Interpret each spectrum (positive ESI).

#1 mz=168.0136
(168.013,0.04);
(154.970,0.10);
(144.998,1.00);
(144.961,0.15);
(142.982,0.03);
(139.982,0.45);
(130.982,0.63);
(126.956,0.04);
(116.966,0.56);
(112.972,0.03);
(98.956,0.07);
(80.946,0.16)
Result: Likely inorganic or metal-containing ion. Retention 4.3 min.

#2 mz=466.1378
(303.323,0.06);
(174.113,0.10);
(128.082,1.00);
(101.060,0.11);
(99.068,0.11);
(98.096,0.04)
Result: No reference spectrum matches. Candidate ion formulas, none certain: C21H25ClN3O7+, score 0.39. Fragments with one fitting formula: 174.113 C8H16NO3+, 128.082 C5H10N3O+, 101.060 C5H9O2+. Retention 4.3 min.

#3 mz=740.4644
(642.439,0.03);
(303.310,0.03);
(285.793,0.04);
(177.112,0.08) [C8H17O4+ (*CCOCCOCCOCCO)];
(162.117,0.04);
(133.086,0.43) [C6H13O3+ (*CCOCCOCCO)];
(131.070,0.05) [C6H11O3+];
(89.060,1.00) [C4H9O2+ (*CCOCCO)];
(87.045,0.15) [C4H7O2+];
(66.943,0.04)
Result: Likely HO-PEG16-OH, OCCOCCOCCOCCOCCOCCOCCOCCOCCOCCOCCOCCOCCOCCOCCOCCO (C32H66O17, [M+NH4]+). Class: Organooxygen compounds. Retention 4.3 min.
Ranked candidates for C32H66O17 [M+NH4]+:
  0.83 HO-PEG16-OH, OCCOCCOCCOCCOCCOCCOCCOCCOCCOCCOCCOCCOCCOCCOCCOCCO
  0.17 not listed

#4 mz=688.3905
(688.385,0.09) [C34H58NO13+ precursor];
(304.175,0.13) [C14H26NO6+];
(293.851,0.05);
(189.209,0.05);
(174.113,1.00) [C8H16NO3+];
(160.097,0.06) [C7H14NO3+];
(156.102,0.13) [C8H14NO2+];
(131.070,0.24) [C6H11O3+];
(114.091,0.05) [C6H12NO+];
(113.060,0.38) [C6H9O2+];
(98.097,0.08) [C6H12N+];
(95.049,0.11) [C6H7O+];
(88.076,0.17) [C4H10NO+];
(85.029,0.07) [C4H5O2+];
(83.050,0.05) [C5H7O+];
(69.034,0.45) [C4H5O+];
(67.055,0.05) [C5H7+];
(58.066,0.08) [C3H8N+]
Result: C34H58NO13+; most likely C34H57NO13 as [M+H]+. No structure assigned. Class: Organooxygen compounds. Retention 4.4 min.

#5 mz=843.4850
(303.345,0.09);
(266.192,0.05);
(174.112,0.88) [C8H16NO3+];
(174.076,0.12) [C7H12NO4+];
(156.101,0.09) [C8H14NO2+];
(145.086,0.15) [C7H13O3+];
(142.123,1.00) [C8H16NO+];
(129.055,0.05) [C6H9O3+];
(127.076,0.33) [C7H11O2+];
(116.071,0.06) [C5H10NO2+];
(111.044,0.05) [C6H7O2+];
(101.060,0.46) [C5H9O2+];
(98.097,0.15) [C6H12N+];
(88.076,0.12) [C4H10NO+];
(85.029,0.09) [C4H5O2+];
(83.050,0.52) [C5H7O+];
(81.070,0.05) [C6H9+]
Result: Ion formula probably C42H71N2O15+. Retention 4.4 min.

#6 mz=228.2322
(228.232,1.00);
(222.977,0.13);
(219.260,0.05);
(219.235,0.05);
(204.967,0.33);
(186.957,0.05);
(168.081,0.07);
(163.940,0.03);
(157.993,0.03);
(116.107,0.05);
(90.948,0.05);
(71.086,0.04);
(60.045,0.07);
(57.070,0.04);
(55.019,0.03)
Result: Ion formula probably C14H30NO+. Retention 4.4 min.

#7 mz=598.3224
(495.381,0.05);
(458.979,0.06);
(346.083,0.05);
(303.327,0.07);
(174.112,1.00) [C8H16NO3+];
(156.102,0.14) [C8H14NO2+];
(132.102,0.10) [C6H14NO2+];
(116.071,0.19) [C5H10NO2+];
(115.100,0.07);
(114.092,0.08) [C6H12NO+];
(101.084,0.06);
(100.076,0.07) [C5H10NO+];
(98.097,0.18) [C6H12N+];
(88.076,0.51) [C4H10NO+];
(87.045,0.14) [C4H7O2+];
(84.081,0.06) [C5H10N+];
(58.066,0.07) [C3H8N+];
(54.003,0.04)
Result: [M+H]+ of C30H47NO11; a weak lead is COC1C(OC(C)=O)CC(=O)OC(C)CC=CC=CC(=O)C(C)CC(CC=O)C1OC1OC(C)C(O)C(N(C)C)C1O or something close to it. Class: Organooxygen compounds. Retention 4.4 min.
Ranked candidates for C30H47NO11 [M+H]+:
  0.41 COC1C(OC(C)=O)CC(=O)OC(C)CC=CC=CC(=O)C(C)CC(CC=O)C1OC1OC(C)C(O)C(N(C)C)C1O
  0.59 not listed

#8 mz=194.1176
(194.118,1.00) [C11H16NO2+ precursor];
(170.997,0.08);
(170.972,0.12);
(161.024,0.05);
(153.122,0.05);
(149.058,0.08);
(141.970,0.12);
(137.984,0.05);
(135.044,0.84) [C8H7O2+ loss of C3H9N];
(107.049,0.05) [C7H7O+ loss of C4H9NO];
(58.066,0.30) [C3H8N+];
(55.934,0.04)
Result: C11H16NO2+; most likely C11H15NO2 as [M+H]+. No structure assigned. A better scan would help confirm this. Retention 4.4 min.

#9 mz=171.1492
(171.149,0.92) [C9H19N2O+ precursor];
(148.977,0.41);
(148.019,0.04);
(144.965,0.04);
(142.146,0.08);
(130.966,0.12);
(126.956,0.03);
(125.961,0.07);
(113.107,0.04);
(107.950,0.09);
(100.112,0.09) [C6H14N+ loss of C3H5NO];
(97.008,0.03);
(89.940,0.11);
(89.071,1.00) [C3H9N2O+ loss of C6H10];
(83.086,0.24) [C6H11+ loss of C3H8N2O];
(72.045,0.85) [C3H6NO+ loss of C6H13N];
(55.055,0.07) [C4H7+]
Result: C9H19N2O+; most likely C9H18N2O as [M+H]+. No structure assigned. Retention 4.5 min.
Ranked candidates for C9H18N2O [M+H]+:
  0.49 3-Cyclohexyl-1,1-dimethylurea, CN(C)C(=O)NC1CCCCC1
  0.51 not listed

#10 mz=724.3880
(724.388,1.00) [C35H59NNaO13+ precursor];
(580.309,0.52) [C28H47NNaO10+];
(562.296,0.06);
(430.473,0.05);
(407.203,0.14);
(389.193,0.10) [C20H30NaO6+];
(153.960,0.05);
(51.904,0.04)
Result: [M+Na]+ of C35H59NO13; best candidate, uncertain: Turimycin, COC1C(O)CC(=O)OC(C)CC=CC=CC(O)C(C)CC(CC=O)C1OC1OC(C)C(OC2CC(C)(O)C(O)C(C)O2)C(N(C)C)C1O. Class: Organooxygen compounds. Retention 4.5 min.
Ranked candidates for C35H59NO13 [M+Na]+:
  0.61 Turimycin, COC1C(O)CC(=O)OC(C)CC=CC=CC(O)C(C)CC(CC=O)C1OC1OC(C)C(OC2CC(C)(O)C(O)C(C)O2)C(N(C)C)C1O
  0.39 not listed

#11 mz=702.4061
(702.406,0.04) [C35H60NO13+ precursor];
(558.327,0.05) [C28H48NO10+];
(174.113,1.00) [C8H16NO3+];
(156.102,0.11) [C8H14NO2+];
(145.086,0.15) [C7H13O3+ (*C1CC(C)(O)C(O)C(C)O1)];
(132.102,0.06) [C6H14NO2+];
(127.076,0.11) [C7H11O2+];
(116.071,0.08) [C5H10NO2+];
(114.091,0.03);
(101.060,0.48) [C5H9O2+];
(100.076,0.04);
(98.097,0.09) [C6H12N+];
(88.076,0.16) [C4H10NO+];
(87.045,0.03);
(83.050,0.37) [C5H7O+];
(58.066,0.03)
Result: Likely Turimycin, COC1C(O)CC(=O)OC(C)CC=CC=CC(O)C(C)CC(CC=O)C1OC1OC(C)C(OC2CC(C)(O)C(O)C(C)O2)C(N(C)C)C1O (C35H59NO13, [M+H]+). Class: Organooxygen compounds. Retention 4.5 min.
Ranked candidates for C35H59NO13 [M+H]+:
  0.78 Turimycin, COC1C(O)CC(=O)OC(C)CC=CC=CC(O)C(C)CC(CC=O)C1OC1OC(C)C(OC2CC(C)(O)C(O)C(C)O2)C(N(C)C)C1O
  0.22 not listed

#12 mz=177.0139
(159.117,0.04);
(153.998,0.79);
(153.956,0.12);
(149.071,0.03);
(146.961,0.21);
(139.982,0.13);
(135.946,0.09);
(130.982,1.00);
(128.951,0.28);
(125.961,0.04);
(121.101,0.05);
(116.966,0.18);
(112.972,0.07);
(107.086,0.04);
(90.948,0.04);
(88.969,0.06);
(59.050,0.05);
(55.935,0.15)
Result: Likely inorganic or metal-containing ion. Retention 4.5 min.

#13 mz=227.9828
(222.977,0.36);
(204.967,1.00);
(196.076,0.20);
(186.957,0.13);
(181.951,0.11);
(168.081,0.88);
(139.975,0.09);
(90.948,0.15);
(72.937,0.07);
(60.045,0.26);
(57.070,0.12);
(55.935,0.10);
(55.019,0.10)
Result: Likely inorganic or metal-containing ion. Retention 4.5 min.

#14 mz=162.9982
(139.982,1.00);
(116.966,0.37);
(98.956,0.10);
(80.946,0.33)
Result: Likely inorganic or metal-containing ion. Retention 4.5 min.

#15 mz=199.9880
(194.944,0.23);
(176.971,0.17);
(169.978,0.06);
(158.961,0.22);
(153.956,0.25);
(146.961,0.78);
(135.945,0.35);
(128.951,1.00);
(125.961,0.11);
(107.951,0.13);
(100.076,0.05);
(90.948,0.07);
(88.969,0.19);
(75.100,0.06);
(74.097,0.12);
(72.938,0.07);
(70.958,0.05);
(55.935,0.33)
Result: Likely inorganic or metal-containing ion. Retention 4.6 min.

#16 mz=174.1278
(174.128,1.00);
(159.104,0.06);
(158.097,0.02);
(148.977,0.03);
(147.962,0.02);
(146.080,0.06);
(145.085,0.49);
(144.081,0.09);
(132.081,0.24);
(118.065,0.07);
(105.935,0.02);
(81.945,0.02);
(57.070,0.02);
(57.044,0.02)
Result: Likely 2,2,4-Trimethyl-1,2-dihydroquinoline, CC1=CC(C)(C)Nc2ccccc21 (C12H15N, [M+H]+). Retention 4.6 min.

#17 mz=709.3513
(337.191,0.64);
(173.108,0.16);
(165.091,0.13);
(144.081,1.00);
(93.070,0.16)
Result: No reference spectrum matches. No confident formula. Fragments with one fitting formula: 173.108 C11H13N2+, 165.091 C10H13O2+, 144.081 C10H10N+, 93.070 C7H9+. Retention 4.6 min.

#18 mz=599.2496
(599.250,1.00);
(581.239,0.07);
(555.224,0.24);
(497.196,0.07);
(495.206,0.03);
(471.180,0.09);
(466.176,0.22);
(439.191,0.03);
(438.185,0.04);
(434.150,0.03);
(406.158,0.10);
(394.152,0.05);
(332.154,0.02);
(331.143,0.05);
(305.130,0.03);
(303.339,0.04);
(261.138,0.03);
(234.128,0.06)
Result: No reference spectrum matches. Candidate ion formulas, none certain: C33H35N4O7+, score 0.31. Mass differences fit H2O to 581.239. Retention 4.6 min.

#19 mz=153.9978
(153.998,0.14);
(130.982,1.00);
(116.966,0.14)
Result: Likely inorganic or metal-containing ion. Retention 4.6 min.

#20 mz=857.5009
(188.092,0.22) [C8H14NO4+];
(142.123,1.00) [C8H16NO+];
(129.055,0.11) [C6H9O3+];
(127.076,0.17) [C7H11O2+];
(111.044,0.12) [C6H7O2+];
(98.097,0.11) [C6H12N+];
(85.029,0.03);
(83.050,0.21) [C5H7O+]
Result: Ion formula probably C43H73N2O15+. Class: Organooxygen compounds. Retention 4.7 min.

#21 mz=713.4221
(681.400,0.04);
(618.040,0.04);
(303.314,0.05);
(299.166,0.04);
(200.948,0.03);
(188.092,0.53) [C8H14NO4+];
(170.081,0.05) [C8H12NO3+];
(142.123,1.00) [C8H16NO+];
(142.086,0.08) [C7H12NO2+];
(129.055,0.35) [C6H9O3+];
(111.044,0.50) [C6H7O2+];
(98.097,0.10) [C6H12N+];
(85.029,0.13) [C4H5O2+];
(83.050,0.34) [C5H7O+];
(60.045,0.09) [C2H6NO+]
Result: C36H61N2O12+; most likely C36H60N2O12 as [M+H]+. No structure assigned. Retention 4.7 min.
Ranked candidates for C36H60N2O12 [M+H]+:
  0.20 COC1C(O)CC(=O)OC(C)CC=CC=CC(OC2CCC(N(C)C)C(C)O2)C(C)CC(CC=O)C1OC1OC(C)C(O)C(NC(C)=O)C1O (in silico)
  0.80 not listed

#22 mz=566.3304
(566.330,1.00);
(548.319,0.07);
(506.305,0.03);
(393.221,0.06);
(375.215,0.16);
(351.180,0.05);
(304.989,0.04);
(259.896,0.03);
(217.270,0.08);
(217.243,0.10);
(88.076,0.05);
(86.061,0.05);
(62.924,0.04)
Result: C28H49NNaO9+; most likely C28H49NO9 as [M+Na]+. No structure assigned. Retention 4.8 min.

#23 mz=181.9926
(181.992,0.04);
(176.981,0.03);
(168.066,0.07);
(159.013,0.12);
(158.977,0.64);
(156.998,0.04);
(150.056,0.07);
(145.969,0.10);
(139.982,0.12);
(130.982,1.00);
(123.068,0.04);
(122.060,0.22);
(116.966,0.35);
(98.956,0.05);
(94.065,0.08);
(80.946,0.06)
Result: Likely inorganic or metal-containing ion. A better scan would help confirm this. Retention 4.8 min.

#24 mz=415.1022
(379.083,0.08) [C21H15O7+ loss of 2 H2O];
(361.071,1.00) [C21H13O6+ loss of 3 H2O];
(346.047,0.77);
(333.075,0.13);
(321.076,0.95) [C19H13O5+ loss of C2H6O4];
(306.052,0.17) [C18H10O5+•];
(303.332,0.05);
(235.917,0.04);
(153.809,0.05);
(135.044,0.05) [C8H7O2+ methylenedioxybenzyl or methoxybenzoyl]
Result: Likely Adriamycinone, COc1cccc2c1C(=O)c1c(O)c3c(c(O)c1C2=O)CC(O)(C(=O)CO)CC3O (C21H18O9, [M+H]+). Class: Naphthacenes. Retention 4.8 min.
Ranked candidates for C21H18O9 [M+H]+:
  0.79 Adriamycinone, COc1cccc2c1C(=O)c1c(O)c3c(c(O)c1C2=O)CC(O)(C(=O)CO)CC3O
  0.21 not listed

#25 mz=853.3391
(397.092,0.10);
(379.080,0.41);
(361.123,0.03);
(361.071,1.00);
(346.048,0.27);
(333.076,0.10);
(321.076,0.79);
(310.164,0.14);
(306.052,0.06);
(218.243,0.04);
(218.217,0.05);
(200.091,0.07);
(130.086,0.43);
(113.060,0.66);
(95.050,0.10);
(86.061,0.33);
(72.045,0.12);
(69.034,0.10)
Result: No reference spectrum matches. No confident formula. Fragments with one fitting formula: 130.086 C6H12NO2+, 113.060 C6H9O2+, 95.050 C6H7O+, 86.061 C4H8NO+, 69.034 C4H5O+. Retention 4.9 min.

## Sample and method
MS platform: Q Exactive HF
Preparation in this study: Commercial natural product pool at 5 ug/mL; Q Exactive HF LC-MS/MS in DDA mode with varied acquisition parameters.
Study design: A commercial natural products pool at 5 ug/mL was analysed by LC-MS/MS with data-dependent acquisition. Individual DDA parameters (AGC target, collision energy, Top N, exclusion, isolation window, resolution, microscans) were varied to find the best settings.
Dose: 5 ug/mL
Method: DDA, Top 7
Material: commercial natural products pool
Study: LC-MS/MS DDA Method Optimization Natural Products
Tags: Natural compounds, Parameters, DDA
